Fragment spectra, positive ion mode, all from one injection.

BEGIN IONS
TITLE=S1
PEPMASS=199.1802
55.0550 11 C4H7+
69.0704 11 C5H9+
74.0970 100 C4H12N+
81.0704 8 C6H9+
83.0861 13 C6H11+
93.0703 7 C7H9+
100.0759 31 C5H10NO+
128.9505 8
146.9611 7
199.1810 45 C11H23N2O+ (precursor)
END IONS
C11H23N2O+; most likely C11H22N2O as [M+H]+. No structure assigned. Likely class: Organic carbonic acids and derivatives. tR 0.2 min.
Chance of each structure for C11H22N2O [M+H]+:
  20% 3-cyclohexyl-1,1-diethylurea, CCN(CC)C(=O)NC1CCCCC1
  80% not listed

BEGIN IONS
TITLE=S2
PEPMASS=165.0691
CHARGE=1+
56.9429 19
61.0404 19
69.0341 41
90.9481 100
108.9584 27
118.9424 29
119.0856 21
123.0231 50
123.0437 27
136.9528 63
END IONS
Losses from the precursor: C3H6 to 123.0231. No formula scored well. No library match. tR 2.1 min.

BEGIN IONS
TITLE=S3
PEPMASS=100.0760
55.0186 5 C3H3O+
55.0550 11 C4H7+
56.0502 4 C3H6N+
72.0450 4 C3H6NO+
82.0656 3 C5H8N+
83.0132 11
83.0734 6
83.0860 11
97.0098 4
100.0760 100 C5H10NO+ (precursor)
END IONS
The ion is C5H10NO+. tR 1.8 min.

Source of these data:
Organism: Homo sapiens
Study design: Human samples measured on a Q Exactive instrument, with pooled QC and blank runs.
Method: Q Exactive
Study: data grenoble-08-06-2020-blabla
